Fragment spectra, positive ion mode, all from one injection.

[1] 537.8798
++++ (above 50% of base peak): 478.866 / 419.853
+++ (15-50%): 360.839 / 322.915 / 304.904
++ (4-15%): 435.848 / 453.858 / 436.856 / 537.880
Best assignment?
Likely inorganic or metal-containing ion. Estimated probability 0.80. Observed at 9.1 min.

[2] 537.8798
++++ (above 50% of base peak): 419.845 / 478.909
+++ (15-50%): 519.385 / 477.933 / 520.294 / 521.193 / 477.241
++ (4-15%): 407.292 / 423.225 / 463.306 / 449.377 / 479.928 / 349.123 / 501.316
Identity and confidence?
Likely inorganic or metal-containing ion. This scan alone may not settle the call. Estimated probability 0.78. Observed at 9.1 min.

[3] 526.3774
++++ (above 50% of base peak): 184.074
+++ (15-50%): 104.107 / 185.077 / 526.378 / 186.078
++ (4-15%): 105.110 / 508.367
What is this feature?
Composition C26H55NO7P+; not identified further. Likely class: Glycerophospholipids. What was isolated is the M+2 isotope of that ion. Estimated probability 0.97. Observed at 9.2 min.

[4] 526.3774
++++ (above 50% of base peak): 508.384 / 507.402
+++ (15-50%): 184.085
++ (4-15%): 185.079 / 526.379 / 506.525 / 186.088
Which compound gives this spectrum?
Best ion formula, uncertain: C26H55NO7P+. What was isolated is the M+2 isotope of that ion. Observed at 9.2 min.

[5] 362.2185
++++ (above 50% of base peak): 99.044 [C5H7O2+] / 97.065 [C6H9O+] / 113.060 [C6H9O2+]
+++ (15-50%): 157.087 [C8H13O3+] / 101.060 [C5H9O2+] / 115.075 [C6H11O2+] / 131.071 [C6H11O3+] / 123.081 [C8H11O+] / 111.081 [C7H11O+] / 95.085 [C7H11+] / 132.139 / 141.092 [C8H13O2+]
++ (4-15%): 327.153 / 183.101 [C10H15O3+ loss of C7H17NO4] / 283.984 / 111.044 [C6H7O2+] / 211.253
Identity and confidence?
C17H32NO7+; most likely C17H28O7 as [M+NH4]+. No structure assigned. Estimated probability 0.79. Observed at 9.3 min.

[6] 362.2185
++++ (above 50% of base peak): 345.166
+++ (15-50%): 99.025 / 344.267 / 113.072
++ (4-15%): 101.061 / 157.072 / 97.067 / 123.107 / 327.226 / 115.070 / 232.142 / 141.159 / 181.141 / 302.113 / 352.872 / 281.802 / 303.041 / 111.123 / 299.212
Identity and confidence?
Composition C17H32NO7+; not identified further. This scan alone may not settle the call. Observed at 9.3 min.

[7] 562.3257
++++ (above 50% of base peak): 104.107 [C5H14NO+]
+++ (15-50%): 503.253 [C23H45KO7P+ loss of C3H9N]
++ (4-15%): 562.323 [C26H54KNO7P+ (precursor)] / 447.219 / 543.479
Which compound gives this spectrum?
Tentatively the lipid LPC 18:0 (C26H54NO7P, [M+K]+). Estimated probability 0.68. Observed at 9.3 min.

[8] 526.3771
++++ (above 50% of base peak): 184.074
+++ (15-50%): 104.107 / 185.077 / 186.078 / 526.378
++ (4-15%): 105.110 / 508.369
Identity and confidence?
Composition C26H55NO7P+; not identified further. Likely class: Glycerophospholipids. What was isolated is the M+2 isotope of that ion. Estimated probability 0.95. Observed at 9.3 min.

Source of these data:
Species: Homo sapiens
MS platform: LTQ Velos ETD
Sample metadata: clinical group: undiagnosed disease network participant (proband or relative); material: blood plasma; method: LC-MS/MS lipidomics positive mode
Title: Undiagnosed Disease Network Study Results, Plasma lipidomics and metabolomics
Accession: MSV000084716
